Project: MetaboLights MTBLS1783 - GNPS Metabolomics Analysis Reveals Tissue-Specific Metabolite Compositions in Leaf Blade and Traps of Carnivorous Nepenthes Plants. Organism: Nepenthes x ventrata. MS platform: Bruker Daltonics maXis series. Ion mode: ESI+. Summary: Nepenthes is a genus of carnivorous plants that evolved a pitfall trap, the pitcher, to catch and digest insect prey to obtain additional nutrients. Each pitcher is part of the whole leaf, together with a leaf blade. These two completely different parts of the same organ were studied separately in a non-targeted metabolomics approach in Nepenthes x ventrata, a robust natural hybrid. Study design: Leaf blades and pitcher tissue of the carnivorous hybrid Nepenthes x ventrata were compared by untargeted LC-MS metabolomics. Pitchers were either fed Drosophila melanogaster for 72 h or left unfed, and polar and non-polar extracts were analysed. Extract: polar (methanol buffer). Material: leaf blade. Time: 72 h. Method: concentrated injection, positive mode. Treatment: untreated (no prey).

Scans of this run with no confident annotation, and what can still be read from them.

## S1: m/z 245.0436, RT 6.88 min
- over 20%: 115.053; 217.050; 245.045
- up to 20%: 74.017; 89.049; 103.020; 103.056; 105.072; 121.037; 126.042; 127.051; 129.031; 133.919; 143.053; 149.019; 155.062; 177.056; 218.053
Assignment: C13H9O5+; most likely C13H8O5 as [M+H]+. No structure assigned. Estimated probability 0.83.
Peak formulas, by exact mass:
- 245.045 C13H9O5+ precursor
- 217.050 C12H9O4+ loss of CO
- 115.053 C9H7+ loss of C4H2O5
Ranked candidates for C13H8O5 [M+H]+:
- urolithin M7, O=c1oc2cc(O)ccc2c2c(O)cc(O)cc12 0.05
- 3,9,10-trihydro xydibenzo[b,d]pyran-6-one, O=c1oc2cc(O)ccc2c2c(O)c(O)ccc12 0.04
- Urolithin C, O=c1oc2cc(O)ccc2c2cc(O)c(O)cc12 0.03
- not listed 0.88

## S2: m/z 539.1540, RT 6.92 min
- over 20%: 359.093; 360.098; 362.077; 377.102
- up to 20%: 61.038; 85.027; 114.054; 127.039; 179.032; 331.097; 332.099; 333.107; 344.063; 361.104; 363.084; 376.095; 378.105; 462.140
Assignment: Best ion formula, uncertain: C28H27O11+. This scan alone may not settle the call. Estimated probability 0.80.
Peak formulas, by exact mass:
- 377.102 C22H17O6+ loss of C6H10O5
- 363.084 C21H15O6+ loss of C7H12O5
- 362.077 C21H14O6+•
- 361.104 C22H17O5+ loss of C6H10O6
- 360.098 C22H16O5+•
- 359.093 C22H15O5+ loss of C6H12O6
- 331.097 C21H15O4+
- 179.032 C9H7O4+
- 127.039 C6H7O3+

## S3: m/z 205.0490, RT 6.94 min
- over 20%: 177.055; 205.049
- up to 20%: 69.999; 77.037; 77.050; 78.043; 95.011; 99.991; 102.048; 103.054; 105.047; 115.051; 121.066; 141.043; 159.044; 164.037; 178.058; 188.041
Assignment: C11H9O4+; most likely C11H8O4 as [M+H]+. No structure assigned.

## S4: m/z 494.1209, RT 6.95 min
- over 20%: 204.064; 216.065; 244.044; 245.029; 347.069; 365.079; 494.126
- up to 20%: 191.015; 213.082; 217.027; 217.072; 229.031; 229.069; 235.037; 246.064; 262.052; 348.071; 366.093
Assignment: Best ion formula, uncertain: C21H24N3O9S+. Estimated probability 0.55.
Peak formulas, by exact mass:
- 494.126 C21H24N3O9S+ precursor
- 365.079 C16H17N2O6S+ loss of C5H7NO3
- 347.069 C16H15N2O5S+ loss of C5H9NO4
- 262.052 C13H12NO3S+
- 245.029 C9H9O8+
- 217.072 C9H13O6+
- 213.082 C10H15NO2S+•
- 204.064 C11H10NO3+
Ranked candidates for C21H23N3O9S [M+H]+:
- CC1=C(SCC(NC(=O)CCC(N)C(=O)O)C(=O)NCC(=O)O)C(=O)c2c(O)cccc2C1=O 0.11
- not listed 0.89

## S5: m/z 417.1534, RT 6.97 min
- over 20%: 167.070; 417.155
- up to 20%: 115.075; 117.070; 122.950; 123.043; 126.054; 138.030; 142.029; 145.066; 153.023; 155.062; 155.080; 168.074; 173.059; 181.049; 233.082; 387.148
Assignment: Best ion formula, uncertain: C22H25O8+. Estimated probability 0.58.
Peak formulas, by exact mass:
- 417.155 C22H25O8+ precursor
- 181.049 C9H9O4+
- 173.059 C11H9O2+
- 167.070 C9H11O3+
- 123.043 C7H7O2+
- 117.070 C9H9+
- 115.075 C6H11O2+

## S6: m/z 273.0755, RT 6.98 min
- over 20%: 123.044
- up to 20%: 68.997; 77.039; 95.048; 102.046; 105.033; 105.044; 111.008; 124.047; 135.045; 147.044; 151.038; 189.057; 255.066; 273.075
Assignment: C15H13O5+; most likely C15H12O5 as [M+H]+. No structure assigned. Estimated probability 0.80.
Peak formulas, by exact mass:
- 273.075 C15H13O5+ precursor
- 123.044 C7H7O2+ loss of C8H6O3
- 105.033 C7H5O+ loss of C8H8O4
- 77.039 C6H5+ loss of C9H8O5

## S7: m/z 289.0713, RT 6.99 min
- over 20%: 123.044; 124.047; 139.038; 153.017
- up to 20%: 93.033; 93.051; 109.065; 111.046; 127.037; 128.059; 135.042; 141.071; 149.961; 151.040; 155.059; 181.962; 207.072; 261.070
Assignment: Ion formula C15H13O6+; adduct and structure open. This scan alone may not settle the call. Estimated probability 0.96.
Peak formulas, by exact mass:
- 153.017 C7H5O4+ loss of C8H8O2
- 139.038 C7H7O3+ loss of C8H6O3
- 127.037 C6H7O3+ loss of C9H6O3
- 123.044 C7H7O2+ loss of C8H6O4
- 109.065 C7H9O+ loss of C8H4O5
- 93.033 C6H5O+ loss of C9H8O5

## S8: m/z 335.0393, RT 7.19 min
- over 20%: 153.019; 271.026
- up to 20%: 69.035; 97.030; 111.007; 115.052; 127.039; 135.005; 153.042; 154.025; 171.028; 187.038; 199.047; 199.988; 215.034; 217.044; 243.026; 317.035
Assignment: C15H11O9+; most likely C15H10O9 as [M+H]+. No structure assigned. This scan alone may not settle the call. Estimated probability 0.70.
Peak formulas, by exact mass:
- 215.034 C12H7O4+ loss of C3H4O5
- 187.038 C11H7O3+ loss of C4H4O6
- 153.019 C7H5O4+ loss of C8H6O5

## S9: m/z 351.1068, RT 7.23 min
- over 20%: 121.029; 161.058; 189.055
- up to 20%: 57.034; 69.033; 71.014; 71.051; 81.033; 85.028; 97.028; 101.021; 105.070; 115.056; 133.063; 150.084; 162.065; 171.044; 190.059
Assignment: C17H19O8+; most likely C17H18O8 as [M+H]+. No structure assigned. Estimated probability 0.84.
Peak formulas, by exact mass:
- 189.055 C11H9O3+ loss of C6H10O5
- 171.044 C11H7O2+ loss of C6H12O6
- 161.058 C10H9O2+ loss of C7H10O6
- 133.063 C9H9O+
- 121.029 C7H5O2+
- 105.070 C8H9+
- 97.028 C5H5O2+
- 85.028 C4H5O2+
- 81.033 C5H5O+
- 69.033 C4H5O+
- 57.034 C3H5O+

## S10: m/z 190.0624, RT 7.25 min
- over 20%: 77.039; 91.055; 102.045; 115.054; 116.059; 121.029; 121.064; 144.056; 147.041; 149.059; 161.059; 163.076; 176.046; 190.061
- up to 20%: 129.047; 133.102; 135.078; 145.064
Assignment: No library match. Tentative formulas, best first: C7H13NO3P+ 0.17. Low-mass fragments fit 115.054 C9H7+, 91.055 C7H7+, 77.039 C6H5+.

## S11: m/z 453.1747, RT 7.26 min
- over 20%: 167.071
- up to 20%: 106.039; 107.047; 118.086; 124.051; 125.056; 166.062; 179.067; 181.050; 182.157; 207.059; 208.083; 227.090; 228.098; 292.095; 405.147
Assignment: Best ion formula, uncertain: C22H29O10+. This scan alone may not settle the call.

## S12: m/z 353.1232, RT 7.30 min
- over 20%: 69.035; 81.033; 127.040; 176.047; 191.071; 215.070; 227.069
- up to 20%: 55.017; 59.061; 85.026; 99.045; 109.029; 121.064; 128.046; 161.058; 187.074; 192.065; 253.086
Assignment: Ion formula C17H21O8+; adduct and structure open. This scan alone may not settle the call. Estimated probability 0.94.
Peak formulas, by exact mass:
- 253.086 C16H13O3+ loss of CH8O5
- 227.069 C14H11O3+ loss of C3H10O5
- 215.070 C13H11O3+ loss of C4H10O5
- 191.071 C11H11O3+ loss of C6H10O5
- 187.074 C12H11O2+ loss of C5H10O6
- 176.047 C10H8O3+•
- 127.040 C6H7O3+
- 121.064 C8H9O+
- 109.029 C6H5O2+
- 99.045 C5H7O2+
- 81.033 C5H5O+
- 55.017 C3H3O+

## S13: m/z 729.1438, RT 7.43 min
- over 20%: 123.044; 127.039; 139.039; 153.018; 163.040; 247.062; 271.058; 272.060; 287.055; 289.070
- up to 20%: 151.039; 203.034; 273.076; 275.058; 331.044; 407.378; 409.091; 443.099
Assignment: C37H29O16+; most likely C37H28O16 as [M+H]+. No structure assigned. Estimated probability 0.75.
Peak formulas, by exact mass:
- 409.091 C22H17O8+
- 331.044 C16H11O8+
- 289.070 C15H13O6+
- 287.055 C15H11O6+
- 273.076 C15H13O5+
- 271.058 C15H11O5+
- 203.034 C11H7O4+
- 153.018 C7H5O4+
- 151.039 C8H7O3+
- 139.039 C7H7O3+
- 127.039 C6H7O3+
- 123.044 C7H7O2+

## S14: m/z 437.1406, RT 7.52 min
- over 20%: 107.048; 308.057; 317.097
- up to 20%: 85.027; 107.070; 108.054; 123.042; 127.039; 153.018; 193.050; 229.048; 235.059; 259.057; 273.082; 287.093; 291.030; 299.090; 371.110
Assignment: Tentatively Nothofagin, O=C(CCc1ccc(O)cc1)c1c(O)cc(O)c(C2OC(CO)C(O)C(O)C2O)c1O or a related isomer (C21H24O10, [M+H]+). Estimated probability 0.58.
Peak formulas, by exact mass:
- 371.110 C20H19O7+ loss of CH6O3
- 299.090 C17H15O5+ loss of C4H10O5
- 273.082 C8H17O10+ loss of C13H8
- 259.057 C14H11O5+ loss of C7H14O5
- 235.059 C12H11O5+
- 229.048 C13H9O4+
- 193.050 C10H9O4+
- 153.018 C7H5O4+
- 127.039 C6H7O3+
- 107.070 C4H11O3+
- 107.048 C7H7O+
- 85.027 C4H5O2+

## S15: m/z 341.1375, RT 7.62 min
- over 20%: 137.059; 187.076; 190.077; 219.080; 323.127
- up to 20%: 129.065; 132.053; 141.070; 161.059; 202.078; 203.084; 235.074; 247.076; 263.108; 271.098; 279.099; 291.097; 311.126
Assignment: Likely pinoresinol, COc1cc(C2OCC3C(c4ccc(O)c(OC)c4)OCC23)ccc1O or a close isomer (C20H22O6, [M+H-H2O]+). Estimated probability 0.86.
Peak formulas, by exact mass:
- 323.127 C20H19O4+ loss of H2O
- 311.126 C19H19O4+ loss of CH2O
- 279.099 C18H15O3+ loss of C2H6O2
- 247.076 C17H11O2+ loss of C3H10O3
- 235.074 C16H11O2+ loss of C4H10O3
- 219.080 C16H11O+ loss of C4H10O4
- 203.084 C16H11+ loss of C4H10O5
- 202.078 C16H10+•
- 190.077 C15H10+•
- 187.076 C12H11O2+ loss of C8H10O3
- 161.059 C10H9O2+ loss of C10H12O3
- 141.070 C11H9+
- 137.059 C8H9O2+
Ranked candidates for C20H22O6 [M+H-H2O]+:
- pinoresinol, COc1cc(C2OCC3C(c4ccc(O)c(OC)c4)OCC23)ccc1O 0.44
- COc1ccc(C2OCC3C(c4ccc(O)c(OC)c4)OCC23)cc1O 0.05
- Dehydrodiconiferyl alcohol, COc1cc(C2Oc3c(OC)cc(C=CCO)cc3C2CO)ccc1O 0.04
- not listed 0.47

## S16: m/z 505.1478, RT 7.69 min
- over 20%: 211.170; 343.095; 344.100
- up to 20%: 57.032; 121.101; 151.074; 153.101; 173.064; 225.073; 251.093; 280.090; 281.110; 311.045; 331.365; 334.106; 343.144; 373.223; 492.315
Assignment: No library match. Tentative formulas, best first: C25H27N2NaO6P+ 0.17. Precursor loses C6H10O5 to 343.095. Low-mass fragments fit 121.101 C9H13+, 57.032 C3H5O+.

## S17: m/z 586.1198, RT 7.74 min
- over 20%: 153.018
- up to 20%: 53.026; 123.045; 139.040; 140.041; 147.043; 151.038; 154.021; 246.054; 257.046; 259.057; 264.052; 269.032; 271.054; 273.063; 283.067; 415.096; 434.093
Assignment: Best ion formula, uncertain: C24H28NO14S+. This scan alone may not settle the call. Estimated probability 0.77.
Peak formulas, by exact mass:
- 283.067 C9H15O10+
- 273.063 C8H17O8S+
- 269.032 C8H13O8S+
- 264.052 C9H14NO6S+
- 259.057 C18H11S+
- 257.046 C11H13O5S+
- 153.018 C7H5O4+
- 151.038 C8H7O3+
- 147.043 C9H7O2+

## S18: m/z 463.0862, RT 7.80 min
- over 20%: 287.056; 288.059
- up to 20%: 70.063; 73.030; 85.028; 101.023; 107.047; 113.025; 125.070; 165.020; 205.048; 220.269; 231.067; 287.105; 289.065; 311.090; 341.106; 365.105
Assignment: C21H19O12+; most likely C21H18O12 as [M+H]+. No structure assigned. This scan alone may not settle the call. Estimated probability 0.83.
Peak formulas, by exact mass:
- 287.056 C15H11O6+ loss of C6H8O6
- 85.028 C4H5O2+
Ranked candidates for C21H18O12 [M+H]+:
- Scutellarein-7-glucuronide, O=C(O)C1OC(Oc2cc3oc(-c4ccc(O)cc4)cc(=O)c3c(O)c2O)C(O)C(O)C1O 0.23
- not listed 0.77

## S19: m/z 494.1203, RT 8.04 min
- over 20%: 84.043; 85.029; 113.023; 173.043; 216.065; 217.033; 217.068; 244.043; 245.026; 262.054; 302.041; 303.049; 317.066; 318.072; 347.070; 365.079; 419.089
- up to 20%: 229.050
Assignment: Tentatively CC1=C(SCC(NC(=O)CCC(N)C(=O)O)C(=O)NCC(=O)O)C(=O)c2c(O)cccc2C1=O or a related isomer (C21H23N3O9S, [M+H]+). Likely class: Carboxylic acids and derivatives. Estimated probability 0.50.
Peak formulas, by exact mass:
- 419.089 C19H19N2O7S+ loss of C2H5NO2
- 365.079 C16H17N2O6S+ loss of C5H7NO3
- 347.070 C16H15N2O5S+ loss of C5H9NO4
- 302.041 C13H8N3O6+ loss of C8H16O3S
- 245.026 C13H9O3S+
- 217.033 C8H9O7+
- 113.023 C5H5O3+
- 85.029 C4H5O2+
- 84.043 C4H6NO+
Ranked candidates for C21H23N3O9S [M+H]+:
- CC1=C(SCC(NC(=O)CCC(N)C(=O)O)C(=O)NCC(=O)O)C(=O)c2c(O)cccc2C1=O 0.33
- not listed 0.67

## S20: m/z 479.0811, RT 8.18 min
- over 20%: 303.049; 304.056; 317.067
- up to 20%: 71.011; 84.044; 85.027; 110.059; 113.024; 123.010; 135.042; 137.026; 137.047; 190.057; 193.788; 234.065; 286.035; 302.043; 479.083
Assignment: Likely Quercetin-3-O-glucuronide, O=C(O)C1OC(Oc2c(-c3ccc(O)c(O)c3)oc3cc(O)cc(O)c3c2=O)C(O)C(O)C1O or a close isomer (C21H18O13, [M+H]+). Estimated probability 0.82.
Peak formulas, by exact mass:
- 479.083 C21H19O13+ precursor
- 317.067 C16H13O7+ loss of C5H6O6
- 304.056 C15H12O7+•
- 303.049 C15H11O7+ loss of C6H8O6
- 302.043 C15H10O7+•
- 85.027 C4H5O2+
- 71.011 C3H3O2+
Ranked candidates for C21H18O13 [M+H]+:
- Quercetin-3-O-glucuronide, O=C(O)C1OC(Oc2c(-c3ccc(O)c(O)c3)oc3cc(O)cc(O)c3c2=O)C(O)C(O)C1O 0.11
- not listed 0.89

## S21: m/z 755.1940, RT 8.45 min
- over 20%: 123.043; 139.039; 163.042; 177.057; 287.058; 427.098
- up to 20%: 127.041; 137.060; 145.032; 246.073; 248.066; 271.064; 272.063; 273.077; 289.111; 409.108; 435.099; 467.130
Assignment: C40H35O15+; most likely C40H34O15 as [M+H]+. No structure assigned. This scan alone may not settle the call. Estimated probability 0.77.
Peak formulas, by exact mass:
- 409.108 C26H17O5+
- 271.064 C8H15O10+
- 248.066 C13H12O5+•
- 246.073 C10H14O7+•
- 139.039 C7H7O3+
- 137.060 C8H9O2+
- 123.043 C7H7O2+
Ranked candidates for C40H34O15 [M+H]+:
- COc1cc(C=CC(=O)OC2Cc3c(O)cc(O)c(C4c5c(O)cc(O)cc5OC(c5ccc(O)c(O)c5)C4O)c3OC2c2ccc(O)c(O)c2)ccc1O (in silico) 0.14
- not listed 0.86

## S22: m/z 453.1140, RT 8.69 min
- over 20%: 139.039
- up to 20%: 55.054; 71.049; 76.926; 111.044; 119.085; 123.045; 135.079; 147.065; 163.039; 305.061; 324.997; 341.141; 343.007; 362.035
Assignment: C24H21O9+; most likely C24H20O9 as [M+H]+. No structure assigned. Likely class: Flavonoids. Estimated probability 0.83.
Peak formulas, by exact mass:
- 163.039 C9H7O3+
- 147.065 C6H11O4+
- 139.039 C7H7O3+
- 119.085 C9H11+
- 111.044 C6H7O2+
- 71.049 C4H7O+
- 55.054 C4H7+
Ranked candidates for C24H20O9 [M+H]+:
- O=C(C=Cc1ccc(O)c(O)c1)OC1Cc2c(O)cc(O)cc2OC1c1ccc(O)c(O)c1 0.51
- Cinchonain-Ib, O=C1CC(c2ccc(O)c(O)c2)c2c(cc(O)c3c2OC(c2ccc(O)c(O)c2)C(O)C3)O1 0.03
- not listed 0.46

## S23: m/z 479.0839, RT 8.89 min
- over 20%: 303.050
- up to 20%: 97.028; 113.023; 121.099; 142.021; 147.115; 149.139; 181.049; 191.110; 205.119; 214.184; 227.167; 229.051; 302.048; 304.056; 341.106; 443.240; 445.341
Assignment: Tentatively Quercetin-3-O-glucuronide, O=C(O)C1OC(Oc2c(-c3ccc(O)c(O)c3)oc3cc(O)cc(O)c3c2=O)C(O)C(O)C1O or a related isomer (C21H18O13, [M+H]+). Likely class: Flavonoids. This scan alone may not settle the call. Estimated probability 0.54.
Peak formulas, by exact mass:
- 303.050 C15H11O7+ loss of C6H8O6
- 181.049 C9H9O4+
- 113.023 C5H5O3+
- 97.028 C5H5O2+
Ranked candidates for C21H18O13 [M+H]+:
- Quercetin-3-O-glucuronide, O=C(O)C1OC(Oc2c(-c3ccc(O)c(O)c3)oc3cc(O)cc(O)c3c2=O)C(O)C(O)C1O 0.11
- not listed 0.89

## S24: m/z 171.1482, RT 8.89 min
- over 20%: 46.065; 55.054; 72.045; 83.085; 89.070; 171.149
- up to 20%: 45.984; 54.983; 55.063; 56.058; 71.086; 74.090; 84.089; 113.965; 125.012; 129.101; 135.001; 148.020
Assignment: Likely 3-Cyclohexyl-1,1-dimethylurea, CN(C)C(=O)NC1CCCCC1 (C9H18N2O, [M+H]+). Likely class: Organic carbonic acids and derivatives. Estimated probability 0.79.
Peak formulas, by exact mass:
- 171.149 C9H19N2O+ precursor
- 129.101 C6H13N2O+ loss of C3H6
- 89.070 C3H9N2O+ loss of C6H10
- 83.085 C6H11+ (*C1CCCCC1)
- 72.045 C3H6NO+ loss of C6H13N
- 71.086 C5H11+ loss of C4H8N2O
- 55.054 C4H7+ loss of C5H12N2O
- 46.065 C2H8N+ loss of C7H11NO
Ranked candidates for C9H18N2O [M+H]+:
- 3-Cyclohexyl-1,1-dimethylurea, CN(C)C(=O)NC1CCCCC1 0.79
- not listed 0.21

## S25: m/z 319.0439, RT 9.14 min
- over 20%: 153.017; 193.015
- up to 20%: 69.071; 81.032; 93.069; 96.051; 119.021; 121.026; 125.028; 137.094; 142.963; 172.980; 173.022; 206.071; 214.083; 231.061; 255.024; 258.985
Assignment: C15H11O8+; most likely C15H10O8 as [M+H]+. No structure assigned. Estimated probability 0.78.
Peak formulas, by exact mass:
- 153.017 C7H5O4+ loss of C8H6O4
- 81.032 C5H5O+
